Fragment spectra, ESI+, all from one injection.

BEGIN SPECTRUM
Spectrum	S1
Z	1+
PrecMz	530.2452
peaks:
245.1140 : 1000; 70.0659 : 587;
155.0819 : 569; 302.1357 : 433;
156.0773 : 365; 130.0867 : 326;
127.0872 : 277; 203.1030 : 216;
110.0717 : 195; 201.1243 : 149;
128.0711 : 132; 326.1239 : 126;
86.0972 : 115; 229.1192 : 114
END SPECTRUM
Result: Low-mass fragments fit 156.0773 C6H10N3O2+, 155.0819 C7H11N2O2+, 130.0867 C6H12NO2+, 128.0711 C6H10NO2+, 127.0872 C6H11N2O+, 110.0717 C5H8N3+, 86.0972 C5H12N+, 70.0659 C4H8N+. Ranked ion formulas (unconfirmed): C22H36N5O10+ (100% of fragment height). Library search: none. Retention time: 345 s.

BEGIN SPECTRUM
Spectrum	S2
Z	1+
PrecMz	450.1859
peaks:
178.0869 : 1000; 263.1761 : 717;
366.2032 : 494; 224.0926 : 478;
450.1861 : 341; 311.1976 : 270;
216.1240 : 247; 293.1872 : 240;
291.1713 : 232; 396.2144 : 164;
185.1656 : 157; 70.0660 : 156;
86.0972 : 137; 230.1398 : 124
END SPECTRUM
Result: Low-mass fragments fit 86.0972 C5H12N+, 70.0660 C4H8N+. Ranked ion formulas (unconfirmed): C22H29FN3O4S+ (92% of fragment height). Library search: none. Retention time: 346 s.

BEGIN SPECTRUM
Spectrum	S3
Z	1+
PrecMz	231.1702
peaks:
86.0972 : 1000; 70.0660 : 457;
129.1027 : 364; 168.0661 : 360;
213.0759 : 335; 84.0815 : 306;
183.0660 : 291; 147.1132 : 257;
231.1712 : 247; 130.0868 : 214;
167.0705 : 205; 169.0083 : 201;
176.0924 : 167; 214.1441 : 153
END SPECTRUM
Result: Ion C11H23N2O3+, likely [M+H]+ of C11H22N2O3; structure open. Likely class: Carboxylic acids and derivatives. Retention time: 344 s.
Peak formulas, by exact mass: 70.0660 = C4H8N+ | 84.0815 = C5H10N+ | 86.0972 = C5H12N+ | 129.1027 = C6H13N2O+ | 130.0868 = C6H12NO2+ | 147.1132 = C6H15N2O2+ | 214.1441 = C11H20NO3+ | 231.1712 = precursor

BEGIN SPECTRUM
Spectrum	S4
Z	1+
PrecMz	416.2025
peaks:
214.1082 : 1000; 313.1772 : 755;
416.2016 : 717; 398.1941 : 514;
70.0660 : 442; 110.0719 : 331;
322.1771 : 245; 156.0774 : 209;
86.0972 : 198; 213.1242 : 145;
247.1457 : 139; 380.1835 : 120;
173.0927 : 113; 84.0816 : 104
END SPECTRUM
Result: Precursor loses H2O to 398.1941, 2 H2O to 380.1835, C8H13NO5 to 213.1242. Ranked ion formulas (unconfirmed): C18H30N3O8+ (86% of fragment height). The first would be C18H29N3O8 as [M+H]+. If C18H30N3O8+: fragments: 398.1941 C18H28N3O7+, 380.1835 C18H26N3O6+, 322.1771 C16H24N3O4+, 313.1772 C15H25N2O5+, 247.1457 C14H19N2O2+, 214.1082 C10H16NO4+, 213.1242 C10H17N2O3+, 173.0927 C7H13N2O3+, 156.0774 C6H10N3O2+, 110.0719 C5H8N3+, 86.0972 C5H12N+, 84.0816 C5H10N+, 70.0660 C4H8N+. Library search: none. Retention time: 346 s.

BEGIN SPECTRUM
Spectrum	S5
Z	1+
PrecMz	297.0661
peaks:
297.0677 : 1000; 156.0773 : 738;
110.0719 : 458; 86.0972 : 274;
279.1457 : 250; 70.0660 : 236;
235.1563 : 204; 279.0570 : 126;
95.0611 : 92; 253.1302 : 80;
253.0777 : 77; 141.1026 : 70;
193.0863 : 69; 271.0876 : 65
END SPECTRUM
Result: Precursor loses H2O to 279.0570, CO2 to 253.0777. Low-mass fragments fit 156.0773 C6H10N3O2+, 110.0719 C5H8N3+, 95.0611 C5H7N2+, 86.0972 C5H12N+, 70.0660 C4H8N+. No confident formula. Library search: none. Retention time: 348 s.

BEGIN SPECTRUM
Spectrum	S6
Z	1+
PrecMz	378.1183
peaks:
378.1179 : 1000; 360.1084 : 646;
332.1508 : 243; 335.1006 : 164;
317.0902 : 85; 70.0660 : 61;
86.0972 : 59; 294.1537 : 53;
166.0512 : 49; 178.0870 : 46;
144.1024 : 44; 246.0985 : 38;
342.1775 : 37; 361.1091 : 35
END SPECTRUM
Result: Best ion formula, uncertain: C18H20NO8+. Retention time: 346 s.
Peak formulas, by exact mass: 70.0660 = C4H8N+ | 86.0972 = C5H12N+ | 144.1024 = C7H14NO2+ | 166.0512 = C8H8NO3+ | 178.0870 = C10H12NO2+ | 246.0985 = C10H16NO6+ | 317.0902 = C16H15NO6+• | 335.1006 = C16H17NO7+• | 360.1084 = C18H18NO7+ | 378.1179 = precursor

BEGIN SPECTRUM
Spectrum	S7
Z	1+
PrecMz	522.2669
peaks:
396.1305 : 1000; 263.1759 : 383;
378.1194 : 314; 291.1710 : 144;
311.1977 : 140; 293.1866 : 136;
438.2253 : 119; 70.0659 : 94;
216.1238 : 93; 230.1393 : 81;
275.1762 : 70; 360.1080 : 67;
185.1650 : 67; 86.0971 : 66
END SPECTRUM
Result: Low-mass fragments fit 86.0971 C5H12N+, 70.0659 C4H8N+. No confident formula. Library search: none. Retention time: 347 s.

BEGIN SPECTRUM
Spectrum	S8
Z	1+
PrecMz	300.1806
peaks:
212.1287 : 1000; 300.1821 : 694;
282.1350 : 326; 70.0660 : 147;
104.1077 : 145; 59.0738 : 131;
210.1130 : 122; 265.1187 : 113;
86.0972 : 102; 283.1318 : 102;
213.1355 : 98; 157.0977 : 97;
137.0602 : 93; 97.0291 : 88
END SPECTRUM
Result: Best ion formula, uncertain: C15H26NO5+. Retention time: 345 s.
Peak formulas, by exact mass: 70.0660 = C4H8N+ | 86.0972 = C5H12N+ | 97.0291 = C5H5O2+ | 104.1077 = C5H14NO+ | 137.0602 = C8H9O2+ | 210.1130 = C11H16NO3+ | 212.1287 = C11H18NO3+ | 300.1821 = precursor

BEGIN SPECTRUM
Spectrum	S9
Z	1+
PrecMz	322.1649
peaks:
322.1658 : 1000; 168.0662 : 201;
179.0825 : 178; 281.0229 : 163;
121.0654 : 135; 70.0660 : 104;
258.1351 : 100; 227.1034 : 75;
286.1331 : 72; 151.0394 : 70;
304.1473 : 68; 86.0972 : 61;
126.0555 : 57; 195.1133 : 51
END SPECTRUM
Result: Reads as calcium adduct ion (CaC12H27N4O2Na+). Retention time: 346 s.

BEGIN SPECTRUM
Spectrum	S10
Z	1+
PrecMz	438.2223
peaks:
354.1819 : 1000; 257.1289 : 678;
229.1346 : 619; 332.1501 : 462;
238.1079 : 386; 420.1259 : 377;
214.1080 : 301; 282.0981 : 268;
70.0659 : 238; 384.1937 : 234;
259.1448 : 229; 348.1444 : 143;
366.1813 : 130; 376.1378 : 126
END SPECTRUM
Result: Precursor loses 3 H2O to 384.1937. Low-mass fragments fit 70.0659 C4H8N+. No confident formula. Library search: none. Retention time: 344 s.

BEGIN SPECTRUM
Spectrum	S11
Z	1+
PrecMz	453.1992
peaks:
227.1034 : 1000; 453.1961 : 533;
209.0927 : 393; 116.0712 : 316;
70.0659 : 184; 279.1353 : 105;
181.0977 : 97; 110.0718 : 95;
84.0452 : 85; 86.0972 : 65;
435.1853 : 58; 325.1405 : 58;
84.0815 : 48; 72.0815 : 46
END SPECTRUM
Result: The ion at 227.1034 would be the monomer if this is a proton-bound dimer. Low-mass fragments fit 116.0712 C5H10NO2+, 110.0718 C5H8N3+, 86.0972 C5H12N+, 84.0452 C4H6NO+, 70.0659 C4H8N+. Ranked ion formulas (unconfirmed): C23H30N2NaO6+ (85% of fragment height); C20H29N4O8+ (90% of fragment height); C21H25N8O4+ (86% of fragment height). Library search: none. Retention time: 346 s.

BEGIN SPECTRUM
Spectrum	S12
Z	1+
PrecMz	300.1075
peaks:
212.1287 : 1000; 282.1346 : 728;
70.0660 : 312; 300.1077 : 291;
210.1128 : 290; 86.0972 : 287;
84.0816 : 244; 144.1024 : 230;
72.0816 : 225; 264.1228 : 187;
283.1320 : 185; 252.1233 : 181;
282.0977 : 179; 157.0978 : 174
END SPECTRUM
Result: Best ion formula, uncertain: C13H18NO7+. A better scan would help confirm this. Retention time: 347 s.
Peak formulas, by exact mass: 70.0660 = C4H8N+ | 72.0816 = C4H10N+ | 84.0816 = C5H10N+ | 86.0972 = C5H12N+ | 144.1024 = C7H14NO2+ | 210.1128 = C11H16NO3+ | 212.1287 = C11H18NO3+ | 282.0977 = C13H16NO6+ | 300.1077 = precursor

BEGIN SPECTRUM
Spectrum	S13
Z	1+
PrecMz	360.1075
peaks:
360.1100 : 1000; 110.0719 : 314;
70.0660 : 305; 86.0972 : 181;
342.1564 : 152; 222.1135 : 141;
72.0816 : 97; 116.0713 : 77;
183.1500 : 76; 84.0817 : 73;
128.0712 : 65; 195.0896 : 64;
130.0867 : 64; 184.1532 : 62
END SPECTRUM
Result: Best ion formula, uncertain: C18H18NO7+. This ion alone may not settle the call. Retention time: 346 s.

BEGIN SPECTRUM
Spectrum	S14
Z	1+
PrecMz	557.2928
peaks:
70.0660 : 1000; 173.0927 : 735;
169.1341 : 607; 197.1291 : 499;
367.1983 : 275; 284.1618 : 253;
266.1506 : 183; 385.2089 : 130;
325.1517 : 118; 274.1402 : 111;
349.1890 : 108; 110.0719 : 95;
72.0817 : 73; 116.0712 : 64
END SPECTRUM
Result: Low-mass fragments fit 173.0927 C7H13N2O3+, 169.1341 C9H17N2O+, 116.0712 C5H10NO2+, 110.0719 C5H8N3+, 72.0817 C4H10N+, 70.0660 C4H8N+. Ranked ion formulas (unconfirmed): C24H41N6O9+ (97% of fragment height). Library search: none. Retention time: 346 s.

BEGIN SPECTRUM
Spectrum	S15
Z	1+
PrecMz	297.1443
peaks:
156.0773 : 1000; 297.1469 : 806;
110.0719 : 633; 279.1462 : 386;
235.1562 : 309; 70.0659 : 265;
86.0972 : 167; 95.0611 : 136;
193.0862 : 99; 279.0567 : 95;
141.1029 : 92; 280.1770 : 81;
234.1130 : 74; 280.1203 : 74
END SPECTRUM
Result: Ion formula C14H21N2O5+; adduct and structure open. This ion alone may not settle the call. Retention time: 347 s.

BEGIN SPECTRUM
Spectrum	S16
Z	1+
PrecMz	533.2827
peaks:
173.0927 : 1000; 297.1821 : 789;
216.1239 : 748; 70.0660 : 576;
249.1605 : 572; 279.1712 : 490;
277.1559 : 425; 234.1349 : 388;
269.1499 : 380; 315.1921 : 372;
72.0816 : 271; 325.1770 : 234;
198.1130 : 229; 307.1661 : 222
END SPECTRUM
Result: Low-mass fragments fit 173.0927 C7H13N2O3+, 72.0816 C4H10N+, 70.0660 C4H8N+. No confident formula. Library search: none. Retention time: 345 s.

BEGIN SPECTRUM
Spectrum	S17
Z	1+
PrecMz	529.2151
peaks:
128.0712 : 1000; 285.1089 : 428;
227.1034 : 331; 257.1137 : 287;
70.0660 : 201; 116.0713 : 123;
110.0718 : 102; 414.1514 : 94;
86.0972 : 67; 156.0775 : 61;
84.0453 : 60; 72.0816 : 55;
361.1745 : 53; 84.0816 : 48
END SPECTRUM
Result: Low-mass fragments fit 156.0775 C6H10N3O2+, 128.0712 C6H10NO2+, 116.0713 C5H10NO2+, 110.0718 C5H8N3+, 86.0972 C5H12N+, 72.0816 C4H10N+, 70.0660 C4H8N+. No confident formula. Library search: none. Retention time: 347 s.

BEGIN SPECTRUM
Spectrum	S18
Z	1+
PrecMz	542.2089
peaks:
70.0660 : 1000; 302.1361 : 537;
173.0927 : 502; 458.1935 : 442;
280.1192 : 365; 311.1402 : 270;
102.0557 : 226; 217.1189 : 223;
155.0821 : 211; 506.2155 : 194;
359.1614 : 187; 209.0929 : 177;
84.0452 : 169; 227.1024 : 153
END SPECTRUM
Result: Low-mass fragments fit 173.0927 C7H13N2O3+, 155.0821 C7H11N2O2+, 102.0557 C4H8NO2+, 84.0452 C4H6NO+, 70.0660 C4H8N+. Ranked ion formulas (unconfirmed): C22H32N5O11+ (85% of fragment height). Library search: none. Retention time: 347 s.

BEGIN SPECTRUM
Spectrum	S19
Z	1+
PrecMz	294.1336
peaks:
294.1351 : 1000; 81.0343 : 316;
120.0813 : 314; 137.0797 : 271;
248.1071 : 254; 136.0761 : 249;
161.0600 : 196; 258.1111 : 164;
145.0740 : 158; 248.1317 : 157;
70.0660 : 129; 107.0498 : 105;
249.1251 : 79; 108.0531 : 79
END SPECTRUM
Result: Best ion formula, uncertain: C15H20NO5+. Retention time: 348 s.
Peak formulas, by exact mass: 70.0660 = C4H8N+ | 81.0343 = C5H5O+ | 107.0498 = C7H7O+ | 120.0813 = C8H10N+ | 136.0761 = C8H10NO+ | 161.0600 = C10H9O2+ | 294.1351 = precursor

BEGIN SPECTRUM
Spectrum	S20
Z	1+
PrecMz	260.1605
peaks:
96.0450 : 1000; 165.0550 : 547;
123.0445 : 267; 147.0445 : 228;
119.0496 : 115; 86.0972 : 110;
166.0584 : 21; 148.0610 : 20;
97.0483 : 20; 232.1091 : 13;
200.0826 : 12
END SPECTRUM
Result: Ion C11H22N3O4+, likely [M+H]+ of C11H21N3O4; structure open. A better scan would help confirm this. Retention time: 345 s.
Peak formulas, by exact mass: 86.0972 = C5H12N+ | 96.0450 = C5H6NO+ | 119.0496 = C8H7O+ | 123.0445 = C7H7O2+

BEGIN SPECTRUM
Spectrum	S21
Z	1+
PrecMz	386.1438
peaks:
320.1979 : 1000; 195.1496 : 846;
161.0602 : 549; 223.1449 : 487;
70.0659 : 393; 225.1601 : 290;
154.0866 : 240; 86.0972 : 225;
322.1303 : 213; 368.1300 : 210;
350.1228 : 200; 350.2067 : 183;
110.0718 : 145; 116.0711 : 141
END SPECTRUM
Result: Precursor loses CH2O2 + H2O to 322.1303. Low-mass fragments fit 154.0866 C8H12NO2+, 116.0711 C5H10NO2+, 110.0718 C5H8N3+, 86.0972 C5H12N+, 70.0659 C4H8N+. No confident formula. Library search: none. Retention time: 344 s.

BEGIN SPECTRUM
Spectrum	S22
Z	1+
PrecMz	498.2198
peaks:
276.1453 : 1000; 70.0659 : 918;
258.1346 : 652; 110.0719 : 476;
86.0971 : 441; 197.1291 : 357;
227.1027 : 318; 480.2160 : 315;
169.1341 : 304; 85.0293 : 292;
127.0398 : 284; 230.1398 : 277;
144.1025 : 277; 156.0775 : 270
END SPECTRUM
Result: Best ion formula, uncertain: C20H36NO13+. Retention time: 347 s.
Peak formulas, by exact mass: 70.0659 = C4H8N+ | 85.0293 = C4H5O2+ | 86.0971 = C5H12N+ | 127.0398 = C6H7O3+ | 144.1025 = C7H14NO2+ | 230.1398 = C11H20NO4+ | 258.1346 = C12H20NO5+ | 276.1453 = C12H22NO6+

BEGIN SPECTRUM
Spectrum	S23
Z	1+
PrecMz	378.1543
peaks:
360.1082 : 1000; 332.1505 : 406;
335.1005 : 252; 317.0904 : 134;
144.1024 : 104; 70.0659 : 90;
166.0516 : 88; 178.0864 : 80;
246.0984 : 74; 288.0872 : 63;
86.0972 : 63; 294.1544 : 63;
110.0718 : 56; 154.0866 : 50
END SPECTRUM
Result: Best ion formula, uncertain: C19H24NO7+. Retention time: 345 s.

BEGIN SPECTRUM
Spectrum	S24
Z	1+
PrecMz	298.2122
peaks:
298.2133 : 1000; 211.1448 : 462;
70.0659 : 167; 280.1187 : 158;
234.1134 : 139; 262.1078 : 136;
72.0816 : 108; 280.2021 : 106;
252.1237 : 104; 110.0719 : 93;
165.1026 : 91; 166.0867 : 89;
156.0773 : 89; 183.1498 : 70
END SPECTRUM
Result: Precursor loses H2O to 280.2021. Low-mass fragments fit 165.1026 C9H13N2O+, 156.0773 C6H10N3O2+, 110.0719 C5H8N3+, 72.0816 C4H10N+, 70.0659 C4H8N+. No confident formula. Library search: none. Retention time: 346 s.

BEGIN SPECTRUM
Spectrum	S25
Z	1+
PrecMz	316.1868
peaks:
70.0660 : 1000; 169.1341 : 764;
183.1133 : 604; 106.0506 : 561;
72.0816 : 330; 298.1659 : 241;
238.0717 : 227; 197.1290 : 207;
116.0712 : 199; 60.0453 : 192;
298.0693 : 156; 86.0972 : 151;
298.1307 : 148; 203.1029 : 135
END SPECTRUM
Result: Ion C14H26N3O5+, likely [M+H]+ of C14H25N3O5; structure open. Retention time: 347 s.
Chance of each structure for C14H25N3O5 [M+H]+: Pro-Val-Thr, CC(C)C(NC(=O)C1CCCN1)C(=O)NC(C(=O)O)C(C)O: 0.20 | other: 0.80
Peak formulas, by exact mass: 60.0453 = C2H6NO+ | 70.0660 = C4H8N+ | 72.0816 = C4H10N+ | 86.0972 = C5H12N+ | 106.0506 = C3H8NO3+ | 116.0712 = C5H10NO2+ | 169.1341 = C9H17N2O+ | 183.1133 = C9H15N2O2+ | 197.1290 = C10H17N2O2+ | 203.1029 = C8H15N2O4+

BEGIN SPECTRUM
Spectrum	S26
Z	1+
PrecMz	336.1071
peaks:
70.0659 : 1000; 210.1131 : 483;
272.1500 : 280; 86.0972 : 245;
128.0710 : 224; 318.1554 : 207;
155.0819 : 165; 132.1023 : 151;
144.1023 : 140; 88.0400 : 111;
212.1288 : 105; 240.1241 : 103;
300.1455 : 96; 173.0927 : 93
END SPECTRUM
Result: Ranked ion formulas (unconfirmed): C16H18NO7+ (62% of fragment height). The first would be C16H17NO7 as [M+H]+. If C16H18NO7+: assigned ions: 128.0710 C6H10NO2+, 88.0400 C3H6NO2+, 86.0972 C5H12N+, 70.0659 C4H8N+. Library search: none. Retention time: 346 s.

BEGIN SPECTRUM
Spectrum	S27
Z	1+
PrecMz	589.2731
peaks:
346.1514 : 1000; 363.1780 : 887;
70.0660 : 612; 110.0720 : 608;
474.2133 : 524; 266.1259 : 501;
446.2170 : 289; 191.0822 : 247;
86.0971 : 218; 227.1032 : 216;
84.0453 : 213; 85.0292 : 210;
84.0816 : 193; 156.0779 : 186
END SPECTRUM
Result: Ion C26H37N8O8+, likely [M+H]+ of C26H36N8O8; structure open. Retention time: 347 s.
Chance of each structure for C26H36N8O8 [M+H]+: NC(=O)CCC(NC(=O)C(Cc1cnc[nH]1)NC(=O)C1CCCN1C(=O)C1CCC(=O)N1)C(=O)N1CCCC1C(=O)O (in silico): 0.14 | other: 0.86
Peak formulas, by exact mass: 70.0660 = C4H8N+ | 84.0453 = C4H6NO+ | 84.0816 = C5H10N+ | 85.0292 = C4H5O2+ | 86.0971 = C5H12N+ | 110.0720 = C5H8N3+ | 156.0779 = C6H10N3O2+ | 191.0822 = C10H11N2O2+ | 227.1032 = C10H15N2O4+ | 266.1259 = C11H16N5O3+ | 446.2170 = C20H28N7O5+

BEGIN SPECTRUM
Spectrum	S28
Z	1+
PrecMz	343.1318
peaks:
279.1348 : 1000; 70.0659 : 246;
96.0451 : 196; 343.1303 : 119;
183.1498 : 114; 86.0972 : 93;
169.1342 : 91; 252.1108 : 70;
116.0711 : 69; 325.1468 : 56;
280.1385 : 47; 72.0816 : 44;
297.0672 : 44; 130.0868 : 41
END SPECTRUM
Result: Low-mass fragments fit 169.1342 C9H17N2O+, 116.0711 C5H10NO2+, 96.0451 C5H6NO+, 86.0972 C5H12N+, 70.0659 C4H8N+. Ranked ion formulas (unconfirmed): C15H23N2O5S+ (90% of fragment height). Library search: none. Retention time: 348 s.

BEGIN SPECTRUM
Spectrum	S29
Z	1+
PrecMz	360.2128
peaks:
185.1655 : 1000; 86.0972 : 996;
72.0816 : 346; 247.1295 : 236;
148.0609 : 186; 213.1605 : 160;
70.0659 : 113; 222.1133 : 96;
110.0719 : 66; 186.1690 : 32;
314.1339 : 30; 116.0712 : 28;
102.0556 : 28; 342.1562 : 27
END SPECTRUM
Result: [M+H]+ of C16H29N3O6; a weak lead is Ile-Val-Glu, CCC(C)C(N)C(=O)NC(C(=O)NC(CCC(=O)O)C(=O)O)C(C)C or something close to it. Retention time: 348 s.
Chance of each structure for C16H29N3O6 [M+H]+: Leu-Val-Glu, CC(C)CC(N)C(=O)NC(C(=O)NC(CCC(=O)O)C(=O)O)C(C)C: 0.18 | Ile-Val-Glu, CCC(C)C(N)C(=O)NC(C(=O)NC(CCC(=O)O)C(=O)O)C(C)C: 0.09 | Val-Leu-Glu, CC(C)CC(NC(=O)C(N)C(C)C)C(=O)NC(CCC(=O)O)C(=O)O: 0.04 | other: 0.69
Peak formulas, by exact mass: 70.0659 = C4H8N+ | 72.0816 = C4H10N+ | 86.0972 = C5H12N+ | 110.0719 = C5H8N3+ | 148.0609 = C5H10NO4+ | 185.1655 = C10H21N2O+ | 213.1605 = C11H21N2O2+ | 247.1295 = C10H19N2O5+

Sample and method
Source given for the study: cereal vinegar sediment (food)
MS platform: Q Exactive HF-X
Study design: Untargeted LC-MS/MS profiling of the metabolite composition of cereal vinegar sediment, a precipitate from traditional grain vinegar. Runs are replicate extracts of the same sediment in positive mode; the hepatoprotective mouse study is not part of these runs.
Extract: 80% methanol
Method: positive mode, HSS T3, Q Exactive HF-X
Material: cereal vinegar sediment
Data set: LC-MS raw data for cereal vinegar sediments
